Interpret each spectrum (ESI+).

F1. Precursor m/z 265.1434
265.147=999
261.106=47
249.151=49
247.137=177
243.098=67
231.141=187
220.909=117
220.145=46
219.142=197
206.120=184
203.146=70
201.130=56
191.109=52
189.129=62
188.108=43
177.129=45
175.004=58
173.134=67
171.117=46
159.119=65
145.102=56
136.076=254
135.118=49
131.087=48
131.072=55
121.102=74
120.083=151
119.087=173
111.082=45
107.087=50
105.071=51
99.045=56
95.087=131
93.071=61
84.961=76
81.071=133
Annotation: Low-mass fragments fit 173.134 C13H17+, 171.117 C13H15+, 145.102 C11H13+, 131.087 C10H11+, 131.072 C6H11O3+, 121.102 C9H13+, 105.071 C8H9+, 99.045 C5H7O2+, 93.071 C7H9+. No formula scored well. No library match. Observed at 210 s.

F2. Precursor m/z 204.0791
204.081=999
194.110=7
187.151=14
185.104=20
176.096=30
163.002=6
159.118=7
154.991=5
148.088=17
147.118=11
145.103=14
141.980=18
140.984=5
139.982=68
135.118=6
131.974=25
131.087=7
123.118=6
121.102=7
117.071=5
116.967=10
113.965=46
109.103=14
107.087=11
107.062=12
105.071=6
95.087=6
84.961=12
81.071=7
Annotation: Low-mass fragments fit 121.102 C9H13+, 107.087 C8H11+, 105.071 C8H9+, 95.087 C7H11+, 81.071 C6H9+. No formula scored well. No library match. Observed at 225 s.

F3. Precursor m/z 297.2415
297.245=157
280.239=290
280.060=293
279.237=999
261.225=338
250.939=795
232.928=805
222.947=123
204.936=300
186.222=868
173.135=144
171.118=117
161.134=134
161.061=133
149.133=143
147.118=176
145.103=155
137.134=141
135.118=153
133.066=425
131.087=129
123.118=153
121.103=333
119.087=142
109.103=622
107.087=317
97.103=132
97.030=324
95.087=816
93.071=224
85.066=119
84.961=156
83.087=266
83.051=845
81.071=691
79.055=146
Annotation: Tentative composition C18H33O3+. Another ion of the same compound would help confirm this. Much of the strong signal is not assigned to this ion. Observed at 223 s.

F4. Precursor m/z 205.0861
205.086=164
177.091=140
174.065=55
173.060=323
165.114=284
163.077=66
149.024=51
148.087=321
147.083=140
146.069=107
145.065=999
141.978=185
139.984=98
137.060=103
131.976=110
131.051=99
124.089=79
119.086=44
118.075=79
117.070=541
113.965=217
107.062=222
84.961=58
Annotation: Likely formula C12H12O3 ([M+H]+, ion C12H13O3+). Observed at 200 s.
Assigned peaks: 117.070 C9H9+ (C3H4O3 lost) | 119.086 C9H11+ (C3H2O3 lost) | 137.060 C8H9O2+ (C4H4O lost) | 145.065 C10H9O+ (C2H4O2 lost) | 149.024 C8H5O3+ (C4H8 lost) | 173.060 C11H9O2+ (CH4O lost) | 177.091 C11H13O2+ (CO lost) | 205.086 precursor

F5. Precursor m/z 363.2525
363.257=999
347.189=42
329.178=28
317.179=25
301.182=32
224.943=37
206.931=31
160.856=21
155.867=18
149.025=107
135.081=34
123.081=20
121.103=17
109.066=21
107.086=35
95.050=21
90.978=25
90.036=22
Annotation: Low-mass fragments fit 135.081 C9H11O+, 123.081 C8H11O+, 109.066 C7H9O+, 107.086 C8H11+, 95.050 C6H7O+. No formula scored well. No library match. Observed at 205 s.

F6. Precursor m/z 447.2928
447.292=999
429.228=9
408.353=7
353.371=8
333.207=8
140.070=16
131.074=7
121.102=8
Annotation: Ion formula C21H44NaO8+; adduct and structure open. Another ion of the same compound would help confirm this. Observed at 211 s.

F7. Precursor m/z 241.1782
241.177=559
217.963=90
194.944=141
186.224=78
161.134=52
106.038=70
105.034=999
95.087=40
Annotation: Tentative formulas, best first: C14H25O3+ (score 0.15, explains 47%). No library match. Observed at 196 s.

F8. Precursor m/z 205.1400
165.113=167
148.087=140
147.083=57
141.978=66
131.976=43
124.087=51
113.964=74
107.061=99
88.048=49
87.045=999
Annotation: No formula scored well. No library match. Observed at 217 s.

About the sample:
Study organism: Homo sapiens
Acquired on: Q Exactive
Preparation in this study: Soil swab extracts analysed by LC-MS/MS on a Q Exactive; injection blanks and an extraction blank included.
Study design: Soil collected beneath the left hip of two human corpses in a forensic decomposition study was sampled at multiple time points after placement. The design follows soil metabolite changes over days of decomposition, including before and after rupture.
Sample: time: 6 days since placement; setting: pine forest; material: soil beneath corpse left hip; health: post rupture; treatment: corpse decomposition
Title: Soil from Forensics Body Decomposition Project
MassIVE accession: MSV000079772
